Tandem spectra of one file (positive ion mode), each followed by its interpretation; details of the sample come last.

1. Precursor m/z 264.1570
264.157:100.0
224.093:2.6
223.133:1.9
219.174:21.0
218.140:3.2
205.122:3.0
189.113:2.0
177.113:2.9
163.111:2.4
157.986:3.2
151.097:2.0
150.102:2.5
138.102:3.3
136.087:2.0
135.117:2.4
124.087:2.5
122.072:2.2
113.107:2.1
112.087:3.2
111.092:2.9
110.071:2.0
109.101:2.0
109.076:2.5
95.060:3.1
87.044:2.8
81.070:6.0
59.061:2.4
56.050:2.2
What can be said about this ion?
Small ions: 135.117 C10H15+, 113.107 C6H13N2+, 112.087 C5H10N3+, 111.092 C6H11N2+, 109.101 C8H13+, 87.044 C4H7O2+, 81.070 C6H9+, 59.061 C2H7N2+, 56.050 C3H6N+. tR 11.7 min.

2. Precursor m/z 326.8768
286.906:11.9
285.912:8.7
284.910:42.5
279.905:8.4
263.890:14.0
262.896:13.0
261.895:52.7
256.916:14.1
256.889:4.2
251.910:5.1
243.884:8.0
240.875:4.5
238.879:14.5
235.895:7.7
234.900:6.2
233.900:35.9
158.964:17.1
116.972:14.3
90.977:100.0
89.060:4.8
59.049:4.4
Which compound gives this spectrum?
Likely inorganic or metal-containing ion. tR 11.9 min.

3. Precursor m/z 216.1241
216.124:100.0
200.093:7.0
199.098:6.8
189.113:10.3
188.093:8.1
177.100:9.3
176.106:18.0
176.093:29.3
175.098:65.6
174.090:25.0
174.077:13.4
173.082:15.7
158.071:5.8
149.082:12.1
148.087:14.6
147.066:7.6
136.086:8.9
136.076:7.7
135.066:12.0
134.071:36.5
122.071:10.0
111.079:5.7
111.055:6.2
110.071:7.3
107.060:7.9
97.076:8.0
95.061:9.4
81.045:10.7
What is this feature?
Composition C11H14N5+; not identified further. A better scan would help confirm this. tR 11.8 min.
Fragment ions: 216.124 C11H14N5+ (precursor); 200.093 C10H10N5+ loss of CH4; 199.098 C11H11N4+ loss of NH3; 189.113 C10H13N4+ loss of HCN; 188.093 C9H10N5+ loss of C2H4; 176.106 C9H12N4+•; 176.093 C8H10N5+ loss of C3H4; 175.098 C9H11N4+ loss of C2H3N; 174.090 C9H10N4+•; 174.077 C8H8N5+ loss of C3H6; 173.082 C9H9N4+ loss of C2H5N; 158.071 C9H8N3+ loss of C2H6N2; 149.082 C7H9N4+ loss of C4H5N; 148.087 C8H10N3+ loss of C3H4N2; 147.066 C7H7N4+ loss of C4H7N; 136.086 C7H10N3+ loss of C4H4N2; 135.066 C6H7N4+ loss of C5H7N; 134.071 C7H8N3+ loss of C4H6N2; 122.071 C6H8N3+ loss of C5H6N2; 110.071 C5H8N3+ loss of C6H6N2; 107.060 C6H7N2+ loss of C5H7N3; 97.076 C5H9N2+ loss of C6H5N3; 95.061 C5H7N2+ loss of C6H7N3; 81.045 C4H5N2+ loss of C7H9N3

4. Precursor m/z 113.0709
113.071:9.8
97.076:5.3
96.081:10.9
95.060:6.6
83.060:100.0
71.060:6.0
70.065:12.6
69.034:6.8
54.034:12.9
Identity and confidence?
C5H9N2O+; most likely C5H8N2O as [M+H]+. No structure assigned. tR 11.9 min.
Fragment ions: 113.071 C5H9N2O+ (precursor); 95.060 C5H7N2+ loss of H2O; 83.060 C4H7N2+ loss of CH2O; 71.060 C3H7N2+ loss of C2H2O; 70.065 C4H8N+ loss of HNCO; 69.034 C4H5O+ loss of CH4N2; 54.034 C3H4N+ loss of C2H5NO

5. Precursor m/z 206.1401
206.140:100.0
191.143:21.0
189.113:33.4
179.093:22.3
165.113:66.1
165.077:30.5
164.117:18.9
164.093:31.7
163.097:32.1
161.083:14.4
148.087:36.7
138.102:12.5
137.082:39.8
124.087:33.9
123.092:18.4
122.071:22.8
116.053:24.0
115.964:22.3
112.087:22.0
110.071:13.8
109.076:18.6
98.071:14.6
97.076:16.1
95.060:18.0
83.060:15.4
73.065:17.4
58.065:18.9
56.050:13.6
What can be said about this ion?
Tentative composition C10H16N5+. tR 12.0 min.
Fragment ions: 206.140 C10H16N5+ (precursor); 189.113 C10H13N4+ loss of NH3; 165.113 C8H13N4+ loss of C2H3N; 164.117 C9H14N3+ loss of CH2N2; 164.093 C7H10N5+ loss of C3H6; 163.097 C8H11N4+ loss of C2H5N; 161.083 C8H9N4+ loss of C2H7N; 148.087 C8H10N3+ loss of C2H6N2; 138.102 C7H12N3+ loss of C3H4N2; 137.082 C6H9N4+ loss of C4H7N; 124.087 C6H10N3+ loss of C4H6N2; 123.092 C7H11N2+ loss of C3H5N3; 122.071 C6H8N3+ loss of C4H8N2; 112.087 C5H10N3+ loss of C5H6N2; 110.071 C5H8N3+ loss of C5H8N2; 109.076 C6H9N2+ loss of C4H7N3; 98.071 C4H8N3+ loss of C6H8N2; 97.076 C5H9N2+ loss of C5H7N3; 95.060 C5H7N2+ loss of C5H9N3; 83.060 C4H7N2+ loss of C6H9N3; 58.065 C3H8N+ loss of C7H8N4; 56.050 C3H6N+ loss of C7H10N4

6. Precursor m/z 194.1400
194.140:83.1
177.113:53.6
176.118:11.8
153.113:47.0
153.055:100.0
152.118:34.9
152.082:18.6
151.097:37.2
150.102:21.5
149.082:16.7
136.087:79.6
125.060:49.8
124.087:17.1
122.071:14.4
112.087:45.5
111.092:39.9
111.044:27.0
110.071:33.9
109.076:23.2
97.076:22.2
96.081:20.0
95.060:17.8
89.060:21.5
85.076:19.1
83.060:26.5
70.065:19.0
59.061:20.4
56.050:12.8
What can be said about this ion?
Tentative composition C9H16N5+. tR 11.9 min.
Fragment ions: 194.140 C9H16N5+ (precursor); 153.113 C7H13N4+ loss of C2H3N; 152.118 C8H14N3+ loss of CH2N2; 151.097 C7H11N4+ loss of C2H5N; 150.102 C8H12N3+ loss of CH4N2; 149.082 C7H9N4+ loss of C2H7N; 136.087 C7H10N3+ loss of C2H6N2; 124.087 C6H10N3+ loss of C3H6N2; 122.071 C6H8N3+ loss of C3H8N2; 112.087 C5H10N3+ loss of C4H6N2; 111.092 C6H11N2+ loss of C3H5N3; 110.071 C5H8N3+ loss of C4H8N2; 109.076 C6H9N2+ loss of C3H7N3; 97.076 C5H9N2+ loss of C4H7N3; 96.081 C6H10N+ loss of C3H6N4; 95.060 C5H7N2+ loss of C4H9N3; 85.076 C4H9N2+ loss of C5H7N3; 83.060 C4H7N2+ loss of C5H9N3; 70.065 C4H8N+ loss of C5H8N4; 59.061 C2H7N2+ loss of C7H9N3; 56.050 C3H6N+ loss of C6H10N4

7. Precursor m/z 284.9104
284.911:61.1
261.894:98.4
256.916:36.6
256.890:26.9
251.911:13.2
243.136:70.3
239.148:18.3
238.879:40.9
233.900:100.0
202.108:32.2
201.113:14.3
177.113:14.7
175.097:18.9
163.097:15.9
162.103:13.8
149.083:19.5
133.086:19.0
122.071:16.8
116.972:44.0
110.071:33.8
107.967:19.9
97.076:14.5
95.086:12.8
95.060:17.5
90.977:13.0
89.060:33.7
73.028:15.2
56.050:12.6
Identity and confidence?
Likely inorganic or metal-containing ion. A better scan would help confirm this. tR 11.8 min.

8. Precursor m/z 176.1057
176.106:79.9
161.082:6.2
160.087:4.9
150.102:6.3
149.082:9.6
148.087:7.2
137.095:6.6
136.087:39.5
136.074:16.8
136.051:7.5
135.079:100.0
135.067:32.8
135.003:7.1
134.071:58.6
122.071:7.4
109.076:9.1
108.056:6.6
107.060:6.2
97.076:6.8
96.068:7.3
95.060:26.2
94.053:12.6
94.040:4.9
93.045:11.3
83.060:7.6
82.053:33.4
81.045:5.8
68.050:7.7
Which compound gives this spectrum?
Small ions: 161.082 C8H9N4+, 149.082 C7H9N4+, 148.087 C8H10N3+, 136.087 C7H10N3+, 135.067 C6H7N4+, 134.071 C7H8N3+, 122.071 C6H8N3+, 109.076 C6H9N2+, 108.056 C5H6N3+, 107.060 C6H7N2+, 68.050 C4H6N+. tR 11.9 min.

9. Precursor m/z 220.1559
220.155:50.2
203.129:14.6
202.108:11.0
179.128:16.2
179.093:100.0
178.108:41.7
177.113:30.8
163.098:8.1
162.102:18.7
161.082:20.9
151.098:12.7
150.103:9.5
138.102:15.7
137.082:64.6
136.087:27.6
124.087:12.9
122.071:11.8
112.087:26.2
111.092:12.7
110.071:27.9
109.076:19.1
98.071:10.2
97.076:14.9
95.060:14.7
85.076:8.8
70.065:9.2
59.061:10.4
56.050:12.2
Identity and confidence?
Tentative composition C11H18N5+. tR 11.9 min.
Fragment ions: 220.155 C11H18N5+ (precursor); 203.129 C11H15N4+ loss of NH3; 178.108 C8H12N5+ loss of C3H6; 163.098 C8H11N4+ loss of C3H7N; 162.102 C9H12N3+ loss of C2H6N2; 161.082 C8H9N4+ loss of C3H9N; 151.098 C7H11N4+ loss of C4H7N; 150.103 C8H12N3+ loss of C3H6N2; 138.102 C7H12N3+ loss of C4H6N2; 137.082 C6H9N4+ loss of C5H9N; 136.087 C7H10N3+ loss of C4H8N2; 124.087 C6H10N3+ loss of C5H8N2; 122.071 C6H8N3+ loss of C5H10N2; 112.087 C5H10N3+ loss of C6H8N2; 111.092 C6H11N2+ loss of C5H7N3; 110.071 C5H8N3+ loss of C6H10N2; 109.076 C6H9N2+ loss of C5H9N3; 98.071 C4H8N3+ loss of C7H10N2; 97.076 C5H9N2+ loss of C6H9N3; 95.060 C5H7N2+ loss of C6H11N3; 85.076 C4H9N2+ loss of C7H9N3; 70.065 C4H8N+ loss of C7H10N4; 59.061 C2H7N2+ loss of C9H11N3; 56.050 C3H6N+ loss of C8H12N4

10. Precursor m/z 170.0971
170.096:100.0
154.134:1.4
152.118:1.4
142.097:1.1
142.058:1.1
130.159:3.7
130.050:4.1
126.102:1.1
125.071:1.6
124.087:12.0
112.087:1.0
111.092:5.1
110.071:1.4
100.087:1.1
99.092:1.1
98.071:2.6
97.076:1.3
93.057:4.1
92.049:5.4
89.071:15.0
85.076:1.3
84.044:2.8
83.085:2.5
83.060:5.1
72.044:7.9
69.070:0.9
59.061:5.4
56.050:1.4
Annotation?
Tentative composition C12H12N+. tR 11.9 min.

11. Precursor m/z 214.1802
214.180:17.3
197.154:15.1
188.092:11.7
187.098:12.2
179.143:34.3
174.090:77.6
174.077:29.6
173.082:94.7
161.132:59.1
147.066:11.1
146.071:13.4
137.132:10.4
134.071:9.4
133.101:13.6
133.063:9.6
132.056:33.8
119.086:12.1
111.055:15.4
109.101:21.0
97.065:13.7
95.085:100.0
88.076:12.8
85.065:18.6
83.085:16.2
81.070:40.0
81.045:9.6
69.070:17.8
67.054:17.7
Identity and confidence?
C12H24NO2+; most likely C12H20O2 as [M+NH4]+. No structure assigned. tR 11.7 min.
Fragment ions: 214.180 C12H24NO2+ (precursor); 197.154 C12H21O2+ loss of NH3; 179.143 C12H19O+ loss of H2O + NH3; 161.132 C12H17+ loss of 2 H2O + NH3; 137.132 C10H17+ loss of C2H7NO2; 133.101 C10H13+ loss of C2H11NO2; 119.086 C9H11+ loss of C3H13NO2; 109.101 C8H13+ loss of C4H11NO2; 97.065 C6H9O+ loss of C6H15NO; 95.085 C7H11+ loss of C5H13NO2; 85.065 C5H9O+ loss of C7H15NO; 83.085 C6H11+ loss of C6H13NO2; 81.070 C6H9+ loss of C6H15NO2; 69.070 C5H9+ loss of C7H15NO2; 67.054 C5H7+ loss of C7H17NO2

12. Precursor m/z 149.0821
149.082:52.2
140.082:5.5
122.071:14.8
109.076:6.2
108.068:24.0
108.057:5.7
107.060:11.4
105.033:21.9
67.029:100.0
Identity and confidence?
C7H9N4+; most likely C7H8N4 as [M+H]+. No structure assigned. tR 11.9 min.
Fragment ions: 149.082 C7H9N4+ (precursor); 122.071 C6H8N3+ loss of HCN; 109.076 C6H9N2+ loss of CN2; 108.068 C6H8N2+•; 107.060 C6H7N2+ loss of CH2N2; 67.029 C3H3N2+ loss of C4H6N2
Structure candidates for C7H8N4 [M+H]+, most likely first: (4,6-Dimethylpyrimidin-2-yl)cyanamide, Cc1cc(C)nc(NC#N)n1: 0.18; (2,6-dimethylpyrimidin-4-yl)cyanamide, Cc1cc(NC#N)nc(C)n1: 0.10; 5,7-dimethyl-[1,2,4]triazolo[1,5-a]pyrimidine, Cc1cc(C)n2ncnc2n1: 0.06; not listed: 0.66

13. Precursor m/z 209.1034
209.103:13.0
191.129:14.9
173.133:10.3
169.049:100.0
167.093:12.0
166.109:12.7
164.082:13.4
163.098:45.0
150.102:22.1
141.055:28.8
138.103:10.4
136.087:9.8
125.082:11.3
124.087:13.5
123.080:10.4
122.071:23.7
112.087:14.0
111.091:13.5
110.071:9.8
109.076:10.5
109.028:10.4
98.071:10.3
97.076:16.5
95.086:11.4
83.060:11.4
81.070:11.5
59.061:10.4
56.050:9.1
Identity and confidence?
Tentative composition C9H13N4O2+. A better scan would help confirm this. tR 11.8 min.
Fragment ions: 209.103 C9H13N4O2+ (precursor); 167.093 C7H11N4O+ loss of C2H2O; 164.082 C8H10N3O+ loss of CH3NO; 163.098 C8H11N4+ loss of CH2O2; 150.102 C8H12N3+ loss of CHNO2; 138.103 C7H12N3+ loss of C2HNO2; 136.087 C7H10N3+ loss of C2H3NO2; 125.082 C5H9N4+ loss of C4H4O2; 124.087 C6H10N3+ loss of C3H3NO2; 122.071 C6H8N3+ loss of C3H5NO2; 112.087 C5H10N3+ loss of C4H3NO2; 111.091 C6H11N2+ loss of C3H2N2O2; 110.071 C5H8N3+ loss of C4H5NO2; 109.076 C6H9N2+ loss of C3H4N2O2; 109.028 C6H5O2+ loss of C3H8N4; 98.071 C4H8N3+ loss of C5H5NO2; 97.076 C5H9N2+ loss of C4H4N2O2; 95.086 C7H11+ loss of C2H2N4O2; 83.060 C4H7N2+ loss of C5H6N2O2; 81.070 C6H9+ loss of C3H4N4O2; 59.061 C2H7N2+ loss of C7H6N2O2; 56.050 C3H6N+ loss of C6H7N3O2

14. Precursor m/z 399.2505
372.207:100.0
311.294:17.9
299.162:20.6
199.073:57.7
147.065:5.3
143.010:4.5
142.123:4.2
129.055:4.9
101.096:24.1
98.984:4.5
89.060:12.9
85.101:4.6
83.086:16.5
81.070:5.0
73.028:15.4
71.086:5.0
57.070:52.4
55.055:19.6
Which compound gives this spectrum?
[M+H]+ of C18H39O7P: Tri(butoxyethyl)phosphate, CCCCOCCOP(=O)(OCCOCCCC)OCCOCCCC. Likely class: Organic phosphoric acids and derivatives. tR 11.7 min.
Fragment ions: 299.162 C12H28O6P+ (piece *OP(=O)(OCCOCCCC)OCCOCCCC); 199.073 C6H16O5P+; 147.065 C6H11O4+; 143.010 C2H8O5P+; 129.055 C6H9O3+; 101.096 C6H13O+ (piece *CCOCCCC); 98.984 H4O4P+; 89.060 C4H9O2+; 85.101 C6H13+; 83.086 C6H11+; 81.070 C6H9+; 73.028 C3H5O2+; 71.086 C5H11+; 57.070 C4H9+ (piece *CCCC); 55.055 C4H7+
Structure candidates for C18H39O7P [M+H]+, most likely first: Tri(butoxyethyl)phosphate, CCCCOCCOP(=O)(OCCOCCCC)OCCOCCCC: 0.94; not listed: 0.06

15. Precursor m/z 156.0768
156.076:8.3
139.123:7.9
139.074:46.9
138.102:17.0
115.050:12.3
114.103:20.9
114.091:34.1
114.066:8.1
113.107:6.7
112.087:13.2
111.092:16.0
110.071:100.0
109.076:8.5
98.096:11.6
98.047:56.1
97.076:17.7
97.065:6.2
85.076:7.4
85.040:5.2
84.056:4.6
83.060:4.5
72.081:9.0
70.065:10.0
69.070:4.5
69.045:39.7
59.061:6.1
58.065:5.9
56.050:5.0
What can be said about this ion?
[M+H]+ of C6H9N3O2, probably histidine, NC(Cc1c[nH]cn1)C(=O)O. tR 11.9 min.
Fragment ions: 156.076 C6H10N3O2+ (precursor); 139.074 C6H9N3O+•; 115.050 C4H7N2O2+ loss of C2H3N; 114.066 C4H8N3O+ loss of C2H2O; 112.087 C5H10N3+ loss of CO2; 110.071 C5H8N3+ histidine immonium; 97.076 C5H9N2+ loss of CHNO2; 85.076 C4H9N2+ loss of C2HNO2; 85.040 C3H5N2O+ loss of C3H5NO; 84.056 C3H6N3+ loss of C3H4O2; 83.060 C4H7N2+ (piece *Cc1c[nH]cn1); 72.081 C4H10N+ loss of C2N2O2; 70.065 C4H8N+ loss of C2H2N2O2; 69.070 C5H9+ loss of CHN3O2; 69.045 C3H5N2+ loss of C3H5NO2; 59.061 C2H7N2+ loss of C4H3NO2; 58.065 C3H8N+ loss of C3H2N2O2; 56.050 C3H6N+ loss of C3H4N2O2
Structure candidates for C6H9N3O2 [M+H]+, most likely first: histidine, NC(Cc1c[nH]cn1)C(=O)O: 0.75; not listed: 0.25

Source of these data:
Source given for the study: built environment
Instrument: Q Exactive
Preparation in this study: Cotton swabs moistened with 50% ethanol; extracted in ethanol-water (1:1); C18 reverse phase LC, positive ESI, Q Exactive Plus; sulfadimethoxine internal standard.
This injection: surface location: elevator_DoorClose; method: C18 positive ESI Q Exactive Plus; extract: 50% ethanol; setting: teaching building; material: metal surface swab
Title: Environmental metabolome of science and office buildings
Keywords: built environment
MassIVE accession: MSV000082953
